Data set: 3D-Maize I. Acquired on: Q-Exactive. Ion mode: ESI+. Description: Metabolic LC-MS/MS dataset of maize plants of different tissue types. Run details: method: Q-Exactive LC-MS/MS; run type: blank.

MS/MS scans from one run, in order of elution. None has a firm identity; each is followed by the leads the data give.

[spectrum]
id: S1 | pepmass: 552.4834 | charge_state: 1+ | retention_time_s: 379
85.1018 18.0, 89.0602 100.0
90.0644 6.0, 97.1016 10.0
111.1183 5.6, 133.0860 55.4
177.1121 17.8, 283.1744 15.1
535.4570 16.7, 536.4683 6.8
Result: Tentatively CCCCCCCCCCCCCCCCCCOCCOCCOCCOCCOCCOCCO or a related isomer (C30H62O7, [M+NH4]+). Likely class: Organooxygen compounds.
Fragment ions: 85.1018: C6H13+; 97.1016: C7H13+; 111.1183: C8H15+; 283.1744: C12H27O7+; 535.4570: C30H63O7+ loss of NH3
Candidates for C30H62O7 [M+NH4]+, with the chance of each: 64% CCCCCCCCCCCCCCCCCCOCCOCCOCCOCCOCCOCCO; 36% something else

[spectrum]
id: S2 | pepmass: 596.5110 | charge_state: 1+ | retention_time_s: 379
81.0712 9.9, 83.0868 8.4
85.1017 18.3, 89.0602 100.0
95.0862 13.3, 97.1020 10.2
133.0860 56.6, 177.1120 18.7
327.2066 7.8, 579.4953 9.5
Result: Tentatively CCCCCCCCCCCCCCCCCCOCCOCCOCCOCCOCCOCCOCCO or a related isomer (C32H66O8, [M+NH4]+). Likely class: Organooxygen compounds.
Fragment ions: 81.0712: C6H9+; 83.0868: C6H11+; 85.1017: C6H13+; 95.0862: C7H11+; 97.1020: C7H13+
Candidates for C32H66O8 [M+NH4]+, with the chance of each: 55% CCCCCCCCCCCCCCCCCCOCCOCCOCCOCCOCCOCCOCCO; 45% something else

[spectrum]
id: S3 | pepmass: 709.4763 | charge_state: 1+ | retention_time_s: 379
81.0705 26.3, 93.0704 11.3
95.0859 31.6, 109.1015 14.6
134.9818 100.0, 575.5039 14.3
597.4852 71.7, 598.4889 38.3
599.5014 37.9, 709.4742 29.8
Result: Ion C38H71NaO8P+, likely [M+Na]+ of C38H71O8P; structure open. Likely class: Glycerophospholipids.
Fragment ions: 81.0705: C6H9+; 93.0704: C7H9+; 95.0859: C7H11+; 109.1015: C8H13+; 134.9818: CH5NaO4P+; 599.5014: C37H68NaO4+ loss of CH3O4P; 709.4742: C38H71NaO8P+ (precursor)
Candidates for C38H71O8P [M+Na]+, with the chance of each: 30% CCCCCC=CCC=CCCCCCCCC(=O)OC(COC(=O)CCCCCCCCCCCCCCC)COP(=O)(O)OC; 7% CCCC=CCC=CCCCCCCCC(=O)OC(COC(=O)CCCCCCCCCCCCCCCCC)COP(=O)(O)OC; 63% something else

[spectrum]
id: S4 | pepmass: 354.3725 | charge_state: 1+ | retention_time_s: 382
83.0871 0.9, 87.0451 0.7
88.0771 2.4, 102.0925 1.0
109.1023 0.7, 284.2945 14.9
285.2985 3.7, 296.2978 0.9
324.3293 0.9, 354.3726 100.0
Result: Ion C23H48NO+, likely [M+H]+ of C23H47NO; structure open. Likely class: Fatty Acyls.
Fragment ions: 83.0871: C6H11+; 88.0771: C4H10NO+; 102.0925: C5H12NO+; 109.1023: C8H13+; 284.2945: C18H38NO+ loss of C5H10; 296.2978: C19H38NO+ loss of C4H10; 324.3293: C21H42NO+ loss of C2H6; 354.3726: C23H48NO+ (precursor)
Candidates for C23H47NO [M+H]+, with the chance of each: 30% amylamine-C18:0, CCCCCCCCCCCCCCCCCC(=O)NCCCCC; 14% N-(3-methylbutyl)octadecanamide, CCCCCCCCCCCCCCCCCC(=O)NCCC(C)C; 5% CCCCCNC(=O)CCCCCCCCCCCCCCC(C)C (in silico); 4% CCCCCCCCCCCCCCCCCC(=O)NCC(C)CC (in silico); 47% something else

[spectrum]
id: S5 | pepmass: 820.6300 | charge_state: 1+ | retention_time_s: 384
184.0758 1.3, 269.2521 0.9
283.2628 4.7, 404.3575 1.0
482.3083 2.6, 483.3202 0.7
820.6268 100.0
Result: Likely the lipid HexCer 40:2;O3 (C46H87NO9, [M+Na]+). Another ion of the same compound would help confirm this.
Fragment ions: 184.0758: C12H10NO+; 283.2628: C18H35O2+; 404.3575: C26H46NO2+; 482.3083: C24H45NNaO7+; 820.6268: C46H87NNaO9+ (precursor)

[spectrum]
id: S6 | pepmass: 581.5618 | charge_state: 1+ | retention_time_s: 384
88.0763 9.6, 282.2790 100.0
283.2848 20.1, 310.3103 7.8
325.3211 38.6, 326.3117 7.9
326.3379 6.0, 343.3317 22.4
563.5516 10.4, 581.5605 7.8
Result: Tentatively CCCCCCCCCCCCCCCC(=O)NCCN(CCO)C(=O)CCCCCCCCCCCCCCC or a related isomer (C36H72N2O3, [M+H]+). Likely class: Fatty Acyls.
Fragment ions: 88.0763: C4H10NO+; 282.2790: C18H36NO+; 310.3103: C20H40NO+; 325.3211: C20H41N2O+; 343.3317: C20H43N2O2+; 563.5516: C36H71N2O2+ loss of H2O; 581.5605: C36H73N2O3+ (precursor)
Candidates for C36H72N2O3 [M+H]+, with the chance of each: 58% CCCCCCCCCCCCCCCC(=O)NCCN(CCO)C(=O)CCCCCCCCCCCCCCC; 42% something else

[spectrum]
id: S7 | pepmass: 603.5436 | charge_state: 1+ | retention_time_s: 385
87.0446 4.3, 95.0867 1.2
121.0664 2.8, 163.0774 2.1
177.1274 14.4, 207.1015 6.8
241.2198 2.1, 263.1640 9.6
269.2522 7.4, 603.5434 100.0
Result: Tentatively CCCCCCCCCCCCCCCC(=O)NCCN(CCO)C(=O)CCCCCCCCCCCCCCC or a related isomer (C36H72N2O3, [M+Na]+). Another ion of the same compound would help confirm this.
Fragment ions: 87.0446: C4H7O2+; 95.0867: C7H11+; 121.0664: C8H9O+; 163.0774: C10H11O2+; 177.1274: C12H17O+; 603.5434: C36H72N2NaO3+ (precursor)

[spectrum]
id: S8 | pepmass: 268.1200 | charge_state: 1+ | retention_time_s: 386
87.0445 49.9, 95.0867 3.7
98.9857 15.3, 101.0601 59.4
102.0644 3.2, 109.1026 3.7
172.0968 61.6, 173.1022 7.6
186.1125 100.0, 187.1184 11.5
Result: By mass alone: 87.0445 C4H7O2+. Ranked ion formulas (unconfirmed): C13H18NO5+ 0.19. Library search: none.

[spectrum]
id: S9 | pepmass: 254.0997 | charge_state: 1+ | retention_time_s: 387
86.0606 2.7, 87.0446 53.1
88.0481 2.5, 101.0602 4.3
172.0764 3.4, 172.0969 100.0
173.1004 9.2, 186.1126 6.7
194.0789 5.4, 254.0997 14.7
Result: Tentatively 2-[acetyl(2-acetyloxyethyl)amino]ethyl acetate, CC(=O)OCCN(CCOC(C)=O)C(C)=O (C10H17NO5, [M+Na]+). Likely class: Carboxylic acids and derivatives.
Fragment ions: 87.0446: C4H7O2+ loss of C6H10NNaO3; 101.0602: C5H9O2+ loss of C5H8NNaO3; 172.0969: C8H14NO3+ loss of C2H3NaO2; 186.1126: C9H16NO3+ loss of CHNaO2; 194.0789: C8H13NNaO3+ loss of C2H4O2; 254.0997: C10H17NNaO5+ (precursor)
Candidates for C10H17NO5 [M+Na]+, with the chance of each: 65% 2-[acetyl(2-acetyloxyethyl)amino]ethyl acetate, CC(=O)OCCN(CCOC(C)=O)C(C)=O; 35% something else

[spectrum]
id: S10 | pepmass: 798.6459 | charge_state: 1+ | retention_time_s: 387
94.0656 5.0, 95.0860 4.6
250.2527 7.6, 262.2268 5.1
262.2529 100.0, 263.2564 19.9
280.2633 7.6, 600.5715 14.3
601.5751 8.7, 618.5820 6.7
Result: A weak lead: HexCer 40:2;O3, C46H87NO9, [M+H]+.
Fragment ions: 94.0656: C6H8N+; 95.0860: C7H11+; 250.2527: C17H32N+; 262.2529: C18H32N+; 280.2633: C18H34NO+; 600.5715: C40H74NO2+ loss of C6H14O7; 618.5820: C40H76NO3+ loss of C6H12O6

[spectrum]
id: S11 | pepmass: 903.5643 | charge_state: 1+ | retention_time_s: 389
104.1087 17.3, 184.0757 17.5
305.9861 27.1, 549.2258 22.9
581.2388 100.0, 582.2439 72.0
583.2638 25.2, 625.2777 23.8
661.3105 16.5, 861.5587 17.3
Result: Losses from the precursor: C2H2O to 861.5587. By mass alone: 104.1087 C5H14NO+. No formula scored well. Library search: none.

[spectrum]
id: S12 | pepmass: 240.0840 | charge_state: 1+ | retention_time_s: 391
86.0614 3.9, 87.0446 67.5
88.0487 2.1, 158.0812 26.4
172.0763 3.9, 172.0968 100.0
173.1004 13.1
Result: Ion C9H15NNaO5+, likely [M+Na]+ of C9H15NO5; structure open. Likely class: Carboxylic acids and derivatives. Another ion of the same compound would help confirm this.
Fragment ions: 87.0446: C4H7O2+ loss of C5H8NNaO3; 158.0812: C7H12NO3+ loss of C2H3NaO2; 172.0968: C8H14NO3+ loss of CHNaO2

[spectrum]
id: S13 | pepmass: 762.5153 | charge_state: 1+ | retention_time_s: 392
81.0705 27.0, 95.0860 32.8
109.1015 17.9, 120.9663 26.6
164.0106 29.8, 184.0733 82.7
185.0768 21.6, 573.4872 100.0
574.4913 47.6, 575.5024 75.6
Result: By mass alone: 109.1015 C8H13+, 95.0860 C7H11+, 81.0705 C6H9+. No formula scored well. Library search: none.

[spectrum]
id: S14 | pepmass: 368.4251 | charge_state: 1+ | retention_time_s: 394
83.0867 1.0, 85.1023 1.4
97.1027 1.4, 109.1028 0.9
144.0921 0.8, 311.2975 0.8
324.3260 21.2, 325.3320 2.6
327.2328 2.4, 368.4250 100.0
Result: Ion formula probably C25H54N+. This scan alone may not settle the call.

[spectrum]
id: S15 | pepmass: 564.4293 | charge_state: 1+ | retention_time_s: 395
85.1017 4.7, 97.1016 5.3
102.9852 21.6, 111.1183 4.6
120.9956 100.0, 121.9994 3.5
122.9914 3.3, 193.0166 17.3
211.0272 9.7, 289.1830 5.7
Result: Ion C30H62NO6S+, likely [M+NH4]+ of C30H58O6S; structure open.
Fragment ions: 85.1017: C6H13+; 97.1016: C7H13+; 102.9852: C3H3O2S+; 111.1183: C8H15+; 120.9956: C3H5O3S+; 193.0166: C6H9O5S+; 211.0272: C6H11O6S+
Candidates for C30H58O6S [M+NH4]+, with the chance of each: 46% Propanoic acid, 3,3'-sulfonylbis-, didodecyl ester, CCCCCCCCCCCCOC(=O)CCS(=O)(=O)CCC(=O)OCCCCCCCCCCCC; 54% something else

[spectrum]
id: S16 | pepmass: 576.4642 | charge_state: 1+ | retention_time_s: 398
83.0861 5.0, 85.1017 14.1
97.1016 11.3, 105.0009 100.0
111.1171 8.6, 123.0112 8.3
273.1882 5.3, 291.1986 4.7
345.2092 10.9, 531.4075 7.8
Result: Ion C32H66NO5S+, likely [M+NH4]+ of C32H62O5S; structure open. Likely class: Carboxylic acids and derivatives.
Fragment ions: 83.0861: C6H11+; 85.1017: C6H13+; 97.1016: C7H13+; 105.0009: C3H5O2S+; 111.1171: C8H15+; 123.0112: C3H7O3S+; 531.4075: C30H59O5S+ loss of C2H7N
Candidates for C32H62O5S [M+NH4]+, with the chance of each: 19% CCCCCCCCCCCCCCOC(=O)CCS(=O)CCC(=O)OCCCCCCCCCCCC (in silico); 81% something else

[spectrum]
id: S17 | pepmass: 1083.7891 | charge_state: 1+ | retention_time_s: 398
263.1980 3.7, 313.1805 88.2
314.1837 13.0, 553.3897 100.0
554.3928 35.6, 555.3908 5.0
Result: The ion is C60H116NaO10S2+. Another ion of the same compound would help confirm this. Some main peaks are unassigned, so the spectrum may be mixed.

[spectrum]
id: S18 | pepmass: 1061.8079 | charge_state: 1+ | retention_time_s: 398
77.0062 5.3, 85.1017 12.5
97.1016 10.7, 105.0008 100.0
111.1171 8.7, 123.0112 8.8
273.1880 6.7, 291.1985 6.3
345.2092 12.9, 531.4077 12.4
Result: Ion formula probably C60H117O10S2+.
Fragment ions: 77.0062: C2H5OS+; 85.1017: C6H13+; 97.1016: C7H13+; 105.0008: C3H5O2S+; 111.1171: C8H15+; 123.0112: C3H7O3S+
Candidates for C30H58O5S [2M+H]+, with the chance of each: 30% Didodecyl 3,3'-sulphinylbispropionate, CCCCCCCCCCCCOC(=O)CC[S+]([O-])CCC(=O)OCCCCCCCCCCCC; 70% something else

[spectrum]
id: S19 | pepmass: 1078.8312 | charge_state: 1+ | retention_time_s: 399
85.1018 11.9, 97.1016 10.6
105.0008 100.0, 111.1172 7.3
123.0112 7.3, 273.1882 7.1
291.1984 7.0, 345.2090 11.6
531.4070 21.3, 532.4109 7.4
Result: [2M+NH4]+ of C30H58O5S; probably CCCCCCCCCCCCOC(=O)CCSCCC(=O)OCCCCCCC(O)CCCCC or a near isomer. Another ion of the same compound would help confirm this.
Fragment ions: 85.1018: C6H13+; 97.1016: C7H13+; 105.0008: C3H5O2S+; 111.1172: C8H15+; 123.0112: C3H7O3S+

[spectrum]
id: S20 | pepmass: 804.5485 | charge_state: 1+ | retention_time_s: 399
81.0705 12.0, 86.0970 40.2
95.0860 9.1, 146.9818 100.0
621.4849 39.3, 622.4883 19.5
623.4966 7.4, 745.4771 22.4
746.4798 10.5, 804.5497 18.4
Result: A weak lead: PC 36:4, C44H80NO8P, [M+Na]+.
Fragment ions: 81.0705: C6H9+; 86.0970: C5H12N+; 95.0860: C7H11+; 146.9818: C2H5NaO4P+; 745.4771: C41H71NaO8P+ loss of C3H9N; 804.5497: C44H80NNaO8P+ (precursor)

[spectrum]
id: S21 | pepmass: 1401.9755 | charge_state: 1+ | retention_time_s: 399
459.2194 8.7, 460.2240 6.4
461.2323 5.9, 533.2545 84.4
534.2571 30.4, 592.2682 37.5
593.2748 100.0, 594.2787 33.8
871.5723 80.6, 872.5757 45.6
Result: Ion formula probably C74H144N2NaO16P2+. Another ion of the same compound would help confirm this. Some main peaks are unassigned, so the spectrum may be mixed.

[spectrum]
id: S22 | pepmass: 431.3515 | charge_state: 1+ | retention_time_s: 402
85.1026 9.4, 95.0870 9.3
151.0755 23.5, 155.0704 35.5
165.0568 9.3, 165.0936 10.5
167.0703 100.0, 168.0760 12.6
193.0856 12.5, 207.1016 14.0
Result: Ion formula probably C28H47O3+. This scan alone may not settle the call.
Fragment ions: 85.1026: C6H13+; 95.0870: C7H11+; 151.0755: C9H11O2+; 155.0704: C8H11O3+; 167.0703: C9H11O3+; 193.0856: C11H13O3+; 207.1016: C12H15O3+
Candidates for C28H46O3 [M+H]+, with the chance of each: 10% CC(=CCC1=C(O)C(C)=C(C)C(=O)C1=O)CCCC(C)CCCC(C)CCCC(C)C; 9% CC1=C(C)C2=C(CCC(C)(CCCC(C)CCCC(C)CCCC(C)C)O2)C(=O)C1=O; 81% something else

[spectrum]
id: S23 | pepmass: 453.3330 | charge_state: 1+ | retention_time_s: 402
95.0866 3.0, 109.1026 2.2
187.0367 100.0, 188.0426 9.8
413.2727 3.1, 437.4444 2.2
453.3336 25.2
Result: Ion formula probably C28H46NaO3+.
Fragment ions: 187.0367: C9H8NaO3+; 453.3336: C28H46NaO3+ (precursor)
Candidates for C28H46O3 [M+Na]+, with the chance of each: 11% Cc1c(O)cc2c(c1C=O)OC(C)(CCCC(C)CCCC(C)CCCC(C)C)CC2; 10% Cc1cc(O)c(C=O)c2c1OC(C)(CCCC(C)CCCC(C)CCCC(C)C)CC2; 6% CC(=O)c1c(O)ccc2c1OC(C)(CCCC(C)CCCC(C)CCCC(C)C)CC2; 4% CC(=O)c1cc2c(cc1O)OC(C)(CCCC(C)CCCC(C)CCCC(C)C)CC2; 69% something else

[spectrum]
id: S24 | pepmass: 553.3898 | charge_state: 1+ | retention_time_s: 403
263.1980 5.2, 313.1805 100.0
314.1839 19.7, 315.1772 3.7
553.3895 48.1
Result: Ion C30H58NaO5S+, likely [M+Na]+ of C30H58O5S; structure open.
Fragment ions: 263.1980: C15H28NaO2+; 313.1805: C15H30NaO3S+; 553.3895: C30H58NaO5S+ (precursor)
Candidates for C30H58O5S [M+Na]+, with the chance of each: 37% Didodecyl 3,3'-sulphinylbispropionate, CCCCCCCCCCCCOC(=O)CC[S+]([O-])CCC(=O)OCCCCCCCCCCCC; 63% something else

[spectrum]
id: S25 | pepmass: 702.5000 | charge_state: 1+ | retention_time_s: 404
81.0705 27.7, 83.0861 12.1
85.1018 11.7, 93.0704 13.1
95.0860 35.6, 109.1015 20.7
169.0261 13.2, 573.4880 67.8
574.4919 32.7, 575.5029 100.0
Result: Ion formula probably C38H73NO8P+.
Fragment ions: 81.0705: C6H9+; 83.0861: C6H11+; 85.1018: C6H13+; 93.0704: C7H9+; 95.0860: C7H11+; 109.1015: C8H13+; 169.0261: C4H10O5P+; 573.4880: C37H65O4+ loss of CH8NO4P; 575.5029: C37H67O4+ loss of CH6NO4P
Candidates for C38H69O8P [M+NH4]+, with the chance of each: 13% CCC=CCC=CCC=CCCCCCCCC(=O)OC(COC(=O)CCCCCCCCCCCCCCC)COP(=O)(O)OC; 87% something else

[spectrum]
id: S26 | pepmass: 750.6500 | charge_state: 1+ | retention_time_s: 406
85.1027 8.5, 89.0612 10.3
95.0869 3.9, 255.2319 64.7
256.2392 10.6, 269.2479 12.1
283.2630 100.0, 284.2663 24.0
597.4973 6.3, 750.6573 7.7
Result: By mass alone: 89.0612 C4H9O2+, 85.1027 C6H13+. No formula scored well. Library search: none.

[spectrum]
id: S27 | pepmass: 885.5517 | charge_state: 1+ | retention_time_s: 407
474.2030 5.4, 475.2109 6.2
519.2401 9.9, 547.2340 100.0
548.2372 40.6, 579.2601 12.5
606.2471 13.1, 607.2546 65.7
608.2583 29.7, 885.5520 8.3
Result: Ion formula probably C55H73N4O6+.
Fragment ions: 474.2030: C27H28N3O5+; 519.2401: C32H31N4O3+; 547.2340: C33H31N4O4+; 579.2601: C34H35N4O5+; 607.2546: C35H35N4O6+; 885.5520: C55H73N4O6+ (precursor)
Candidates for C55H72N4O6 [M+H]+, with the chance of each: 56% Pheophytin-b, C=Cc1c(C)c2cc3nc(c4c5[nH]c(cc6nc(cc1[nH]2)C(C=O)=C6CC)c(C)c5C(=O)C4C(=O)OC)C(CCC(=O)OCC=C(C)CCCC(C)CCCC(C)CCCC(C)C)C3C; 44% something else

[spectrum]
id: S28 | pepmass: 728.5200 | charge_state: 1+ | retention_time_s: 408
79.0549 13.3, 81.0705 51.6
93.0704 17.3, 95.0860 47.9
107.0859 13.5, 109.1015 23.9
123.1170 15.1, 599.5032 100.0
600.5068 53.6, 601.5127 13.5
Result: [M+NH4]+ of C40H71O8P; probably CCCCCC=CCC=CCCCCCCCC(=O)OCC(COP(=O)(O)OC)OC(=O)CCCCCCCC=CCC=CCCCCC or a near isomer.
Fragment ions: 79.0549: C6H7+; 81.0705: C6H9+; 93.0704: C7H9+; 95.0860: C7H11+; 107.0859: C8H11+; 109.1015: C8H13+; 123.1170: C9H15+; 599.5032: C39H67O4+ loss of CH8NO4P
Candidates for C40H71O8P [M+NH4]+, with the chance of each: 72% CCCCCC=CCC=CCCCCCCCC(=O)OCC(COP(=O)(O)OC)OC(=O)CCCCCCCC=CCC=CCCCCC; 3% CCC=CCC=CCC=CCCCCCCCCCC(=O)OC(COC(=O)CCCCCCCC=CCCCCCC)COP(=O)(O)OC; 25% something else

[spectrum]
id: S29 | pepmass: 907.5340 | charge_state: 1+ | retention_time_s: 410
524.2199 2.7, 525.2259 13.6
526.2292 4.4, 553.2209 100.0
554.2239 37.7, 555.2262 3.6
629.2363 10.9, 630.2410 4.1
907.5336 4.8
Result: Ion formula probably C55H72N4NaO6+.
Fragment ions: 629.2363: C35H34N4NaO6+; 907.5336: C55H72N4NaO6+ (precursor)
Candidates for C55H72N4O6 [M+Na]+, with the chance of each: 13% Pheophytin-b, C=Cc1c(C)c2cc3nc(c4c5[nH]c(cc6nc(cc1[nH]2)C(C=O)=C6CC)c(C)c5C(=O)C4C(=O)OC)C(CCC(=O)OCC=C(C)CCCC(C)CCCC(C)CCCC(C)C)C3C; 87% something else

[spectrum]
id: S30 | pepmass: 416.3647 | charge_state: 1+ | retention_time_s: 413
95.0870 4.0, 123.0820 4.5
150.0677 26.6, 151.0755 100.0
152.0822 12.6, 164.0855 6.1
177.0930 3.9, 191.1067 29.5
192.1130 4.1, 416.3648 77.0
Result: Ranked ion formulas (unconfirmed): C26H46N3O+ 0.58; C24H51NO2P+ 0.09. Top candidate: [M+H]+ of C26H45N3O. Assuming C26H46N3O+: assigned ions: 152.0822 C7H10N3O+, 150.0677 C7H8N3O+, 123.0820 C8H11O+. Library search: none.

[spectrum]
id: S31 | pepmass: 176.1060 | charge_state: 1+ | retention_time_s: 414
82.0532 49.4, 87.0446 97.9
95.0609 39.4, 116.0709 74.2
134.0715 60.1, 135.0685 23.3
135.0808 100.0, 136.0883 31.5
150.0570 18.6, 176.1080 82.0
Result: Ion formula probably C11H14NO+.

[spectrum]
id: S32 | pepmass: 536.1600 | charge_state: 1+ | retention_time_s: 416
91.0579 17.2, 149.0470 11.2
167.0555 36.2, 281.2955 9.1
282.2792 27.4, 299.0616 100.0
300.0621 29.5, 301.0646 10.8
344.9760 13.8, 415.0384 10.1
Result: Likely siloxane background ion.

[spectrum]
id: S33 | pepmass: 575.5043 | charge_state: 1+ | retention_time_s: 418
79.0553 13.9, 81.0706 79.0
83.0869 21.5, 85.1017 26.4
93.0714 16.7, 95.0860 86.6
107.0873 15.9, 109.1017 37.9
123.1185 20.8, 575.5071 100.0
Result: Ion C37H67O4+, likely [M+H-H2O]+ of C37H68O5; structure open. Likely class: Glycerolipids.
Fragment ions: 79.0553: C6H7+; 81.0706: C6H9+; 83.0869: C6H11+; 85.1017: C6H13+; 93.0714: C7H9+; 95.0860: C7H11+; 107.0873: C8H11+; 109.1017: C8H13+; 123.1185: C9H15+; 575.5071: C37H67O4+ (precursor)

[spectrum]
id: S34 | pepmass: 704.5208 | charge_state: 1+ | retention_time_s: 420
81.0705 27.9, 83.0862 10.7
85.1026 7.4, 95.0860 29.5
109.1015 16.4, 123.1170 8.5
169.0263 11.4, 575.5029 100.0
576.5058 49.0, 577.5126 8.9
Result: Ion C38H75NO8P+, likely [M+NH4]+ of C38H71O8P; structure open. Likely class: Glycerophospholipids.
Fragment ions: 81.0705: C6H9+; 83.0862: C6H11+; 85.1026: C6H13+; 95.0860: C7H11+; 109.1015: C8H13+; 123.1170: C9H15+; 169.0263: C4H10O5P+; 575.5029: C37H67O4+ loss of CH8NO4P
Candidates for C38H71O8P [M+NH4]+, with the chance of each: 30% CCCCCC=CCC=CCCCCCCCC(=O)OC(COC(=O)CCCCCCCCCCCCCCC)COP(=O)(O)OC; 4% CCCCCC=CCC=CCCCCCCCC(=O)OCC(COP(=O)(O)OC)OC(=O)CCCCCCCCCCCCCCC (in silico); 66% something else
